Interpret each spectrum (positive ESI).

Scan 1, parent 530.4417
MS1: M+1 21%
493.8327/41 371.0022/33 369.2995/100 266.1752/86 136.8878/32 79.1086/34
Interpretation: Tentative composition C30H60NO6+. Confidence 0.57. Retention time: 544 s. Energy setting: 23.
Peak formulas, by exact mass: 266.1752 = C15H24NO3+; 369.2995 = C22H41O4+

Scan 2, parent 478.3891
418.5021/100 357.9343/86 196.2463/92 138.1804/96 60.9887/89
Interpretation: Tentative composition C29H52NO4+. Some main peaks are unassigned, so the spectrum may be mixed. The spectrum may be mixed. Retention time: 545 s. Energy setting: 23.

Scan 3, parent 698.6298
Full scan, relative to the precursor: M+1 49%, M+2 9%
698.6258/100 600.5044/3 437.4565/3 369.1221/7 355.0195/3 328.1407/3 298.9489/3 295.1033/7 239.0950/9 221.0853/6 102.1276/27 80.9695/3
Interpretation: Tentative composition C42H84NO6+. A better scan would help confirm this. Retention time: 545 s. Energy setting: 23.

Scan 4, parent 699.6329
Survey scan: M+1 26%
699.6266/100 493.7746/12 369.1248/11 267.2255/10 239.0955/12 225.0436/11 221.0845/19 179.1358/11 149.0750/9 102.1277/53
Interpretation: Tentative composition C42H84NO6+. The selected precursor is its M+1 isotope peak. Retention time: 546 s. Energy setting: 23.

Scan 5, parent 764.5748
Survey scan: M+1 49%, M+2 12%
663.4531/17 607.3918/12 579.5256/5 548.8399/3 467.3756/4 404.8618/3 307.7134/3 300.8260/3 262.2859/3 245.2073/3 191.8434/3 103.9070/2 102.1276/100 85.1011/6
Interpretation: No confident match or formula. Retention time: 547 s. Energy setting: 23.

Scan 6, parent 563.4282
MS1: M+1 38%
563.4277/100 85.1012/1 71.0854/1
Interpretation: Tentative composition C32H60NaO6+. Retention time: 547 s. Energy setting: 23.
Peak formulas, by exact mass: 71.0854 = C5H11+; 85.1012 = C6H13+; 563.4277 = C32H60NaO6+ (precursor)

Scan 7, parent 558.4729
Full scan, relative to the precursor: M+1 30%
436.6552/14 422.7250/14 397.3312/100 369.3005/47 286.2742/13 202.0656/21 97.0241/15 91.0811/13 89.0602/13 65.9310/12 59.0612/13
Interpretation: Tentative composition C32H64NO6+. Retention time: 548 s. Energy setting: 23.
Peak formulas, by exact mass: 286.2742 = C17H36NO2+; 369.3005 = C22H41O4+; 397.3312 = C24H45O4+

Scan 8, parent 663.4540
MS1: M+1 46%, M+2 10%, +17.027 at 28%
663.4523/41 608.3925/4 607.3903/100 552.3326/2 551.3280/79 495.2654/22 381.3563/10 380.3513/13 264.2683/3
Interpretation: [M+H]+ of C42H63O4P, probably Tris(2,4-di-tert-butylphenyl)phosphate, CC(C)(C)c1ccc(OP(=O)(Oc2ccc(C(C)(C)C)cc2C(C)(C)C)Oc2ccc(C(C)(C)C)cc2C(C)(C)C)c(C(C)(C)C)c1. Confidence 0.78. Retention time: 551 s. Energy setting: 23.
Chance of each structure for C42H63O4P [M+H]+: Tris(2,4-di-tert-butylphenyl)phosphate, CC(C)(C)c1ccc(OP(=O)(Oc2ccc(C(C)(C)C)cc2C(C)(C)C)Oc2ccc(C(C)(C)C)cc2C(C)(C)C)c(C(C)(C)C)c1 0.78; not listed 0.22
Peak formulas, by exact mass: 495.2654 = C30H40O4P+; 551.3280 = C34H48O4P+; 607.3903 = C38H56O4P+ (loss of C4H8); 663.4523 = C42H64O4P+ (precursor)

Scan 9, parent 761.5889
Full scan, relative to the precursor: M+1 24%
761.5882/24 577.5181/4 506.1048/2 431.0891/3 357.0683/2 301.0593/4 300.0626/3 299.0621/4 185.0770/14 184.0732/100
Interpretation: [M+H]+ of PC 34:1, C42H82NO8P. The selected precursor is its M+1 isotope peak. Confidence 0.90. Retention time: 551 s. Energy setting: 23.

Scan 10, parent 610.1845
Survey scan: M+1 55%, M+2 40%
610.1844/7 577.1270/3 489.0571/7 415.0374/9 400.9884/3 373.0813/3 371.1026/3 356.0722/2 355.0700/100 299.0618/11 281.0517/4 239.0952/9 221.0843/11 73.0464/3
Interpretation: Reads as siloxane background ion. Confidence 0.95. Retention time: 551 s. Energy setting: 23.

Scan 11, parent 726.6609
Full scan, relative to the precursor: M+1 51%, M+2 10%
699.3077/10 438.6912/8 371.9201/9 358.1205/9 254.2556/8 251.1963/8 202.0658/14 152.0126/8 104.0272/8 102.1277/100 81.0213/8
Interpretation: Tentative composition C44H88NO6+. Confidence 0.78. Retention time: 553 s. Energy setting: 23.

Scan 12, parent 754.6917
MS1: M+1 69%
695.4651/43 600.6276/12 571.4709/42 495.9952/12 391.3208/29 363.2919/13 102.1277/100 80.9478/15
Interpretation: Tentative composition C46H92NO6+. Retention time: 553 s. Energy setting: 23.

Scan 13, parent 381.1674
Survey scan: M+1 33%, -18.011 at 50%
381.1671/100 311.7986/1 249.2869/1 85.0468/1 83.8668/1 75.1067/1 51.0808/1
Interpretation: Tentative composition C21H26NaO5+. Another ion of the same compound would help confirm this. Retention time: 554 s. Energy setting: 23.

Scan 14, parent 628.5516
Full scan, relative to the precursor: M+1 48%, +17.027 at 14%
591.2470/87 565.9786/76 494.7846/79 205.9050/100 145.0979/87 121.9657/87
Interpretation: Reads as inorganic or metal-containing ion. Confidence 0.65. Retention time: 555 s. Energy setting: 23.

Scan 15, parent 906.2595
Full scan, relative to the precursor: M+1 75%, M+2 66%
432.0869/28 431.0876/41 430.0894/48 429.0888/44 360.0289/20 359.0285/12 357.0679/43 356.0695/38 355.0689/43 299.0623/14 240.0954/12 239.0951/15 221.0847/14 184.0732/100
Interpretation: Reads as siloxane background ion. A better scan would help confirm this. Confidence 0.93. Retention time: 555 s. Energy setting: 23.

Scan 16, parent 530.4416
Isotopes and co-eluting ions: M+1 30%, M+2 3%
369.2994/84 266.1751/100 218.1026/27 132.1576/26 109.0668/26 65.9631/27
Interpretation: Tentative composition C30H60NO6+. Confidence 0.61. Retention time: 555 s. Energy setting: 23.
Peak formulas, by exact mass: 218.1026 = C9H16NO5+; 266.1751 = C15H24NO3+; 369.2994 = C22H41O4+

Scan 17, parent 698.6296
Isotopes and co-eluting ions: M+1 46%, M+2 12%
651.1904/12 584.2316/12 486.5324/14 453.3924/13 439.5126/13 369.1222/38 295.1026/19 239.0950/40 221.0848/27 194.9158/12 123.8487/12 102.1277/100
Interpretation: Tentative composition C42H84NO6+. A better scan would help confirm this. Retention time: 556 s. Energy setting: 23.

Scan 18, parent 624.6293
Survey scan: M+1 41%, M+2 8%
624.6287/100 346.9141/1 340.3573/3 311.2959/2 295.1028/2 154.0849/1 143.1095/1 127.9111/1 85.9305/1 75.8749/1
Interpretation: Tentative composition C40H82NO3+. Retention time: 556 s. Energy setting: 23.

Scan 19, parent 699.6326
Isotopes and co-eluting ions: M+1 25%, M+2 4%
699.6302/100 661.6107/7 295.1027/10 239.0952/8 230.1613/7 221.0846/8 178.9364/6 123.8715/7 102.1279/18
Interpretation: Tentative composition C42H84NO6+. The selected precursor is its M+1 isotope peak. Retention time: 557 s. Energy setting: 23.

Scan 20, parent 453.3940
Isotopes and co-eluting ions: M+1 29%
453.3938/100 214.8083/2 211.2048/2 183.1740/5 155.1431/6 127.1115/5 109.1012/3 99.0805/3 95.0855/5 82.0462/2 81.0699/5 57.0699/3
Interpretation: Tentative composition C28H53O4+. Retention time: 557 s. Energy setting: 23.
Peak formulas, by exact mass: 57.0699 = C4H9+; 81.0699 = C6H9+; 95.0855 = C7H11+; 99.0805 = C6H11O+; 109.1012 = C8H13+; 127.1115 = C8H15O+; 155.1431 = C10H19O+; 183.1740 = C12H23O+; 211.2048 = C14H27O+; 453.3938 = C28H53O4+ (precursor)

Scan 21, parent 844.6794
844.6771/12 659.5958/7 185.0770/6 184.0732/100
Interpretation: Likely formula C48H94NO8P ([M+H]+, ion C48H95NO8P+). Likely class: Glycerophospholipids. Confidence 0.88. The spectrum may be mixed. Retention time: 558 s. Energy setting: 23.
Peak formulas, by exact mass: 184.0732 = C5H15NO4P+; 659.5958 = C43H79O4+; 844.6771 = C48H95NO8P+ (precursor)

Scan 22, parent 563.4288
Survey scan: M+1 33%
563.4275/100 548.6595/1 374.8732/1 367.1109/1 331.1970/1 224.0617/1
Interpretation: Tentative composition C32H60NaO6+. A better scan would help confirm this. Retention time: 558 s. Energy setting: 23.

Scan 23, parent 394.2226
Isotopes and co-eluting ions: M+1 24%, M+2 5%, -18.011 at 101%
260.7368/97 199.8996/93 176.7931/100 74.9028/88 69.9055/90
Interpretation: Tentative composition C21H32NO6+. Another ion of the same compound would help confirm this. Some main peaks are unassigned, so the spectrum may be mixed. Retention time: 559 s. Energy setting: 23.

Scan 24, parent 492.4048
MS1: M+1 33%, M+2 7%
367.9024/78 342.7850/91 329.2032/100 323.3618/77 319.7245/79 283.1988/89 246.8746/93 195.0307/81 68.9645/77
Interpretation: Tentative composition C30H54NO4+. A better scan would help confirm this. Some main peaks are unassigned, so the spectrum may be mixed. Retention time: 560 s. Energy setting: 23.

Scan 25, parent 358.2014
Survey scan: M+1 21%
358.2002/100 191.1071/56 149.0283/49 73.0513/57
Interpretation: Tentative composition C21H28NO4+. A better scan would help confirm this. Confidence 0.72. Retention time: 560 s. Energy setting: 23.
Peak formulas, by exact mass: 191.1071 = C12H15O2+; 358.2002 = C21H28NO4+ (precursor)

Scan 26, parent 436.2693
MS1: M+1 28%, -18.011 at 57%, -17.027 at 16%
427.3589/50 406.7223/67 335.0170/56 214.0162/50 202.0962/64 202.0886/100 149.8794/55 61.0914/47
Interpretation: Tentative composition C24H38NO6+. A better scan would help confirm this. Some main peaks are unassigned, so the spectrum may be mixed. Retention time: 560 s. Energy setting: 23.

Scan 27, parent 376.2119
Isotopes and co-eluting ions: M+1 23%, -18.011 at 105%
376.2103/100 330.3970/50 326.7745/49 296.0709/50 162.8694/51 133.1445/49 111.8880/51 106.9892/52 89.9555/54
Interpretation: Tentative composition C21H30NO5+. A better scan would help confirm this. Some main peaks are unassigned, so the spectrum may be mixed. Retention time: 561 s. Energy setting: 23.

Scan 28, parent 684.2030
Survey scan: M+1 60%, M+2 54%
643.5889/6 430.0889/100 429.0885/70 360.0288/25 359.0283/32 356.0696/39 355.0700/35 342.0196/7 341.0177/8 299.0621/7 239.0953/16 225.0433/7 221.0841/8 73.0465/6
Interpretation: Reads as siloxane background ion. Confidence 0.95. Retention time: 561 s. Energy setting: 23.

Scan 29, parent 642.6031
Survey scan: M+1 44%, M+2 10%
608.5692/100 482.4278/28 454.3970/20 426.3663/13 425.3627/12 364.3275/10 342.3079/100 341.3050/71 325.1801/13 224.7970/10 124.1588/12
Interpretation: The ion is C39H80NO5+. Retention time: 562 s. Energy setting: 23.

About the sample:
Sample origin: Homo sapiens
Instrument: Thermo Orbitrap Exploris 240
Sample: time: 72 hours post infection; material: cultured fibroblast cells; strain: HFF-hTERT fibroblasts; treatment: HCMV infection (TB40/E-GFP); sample source: Primary human fibroblast cells (HFF)
Title: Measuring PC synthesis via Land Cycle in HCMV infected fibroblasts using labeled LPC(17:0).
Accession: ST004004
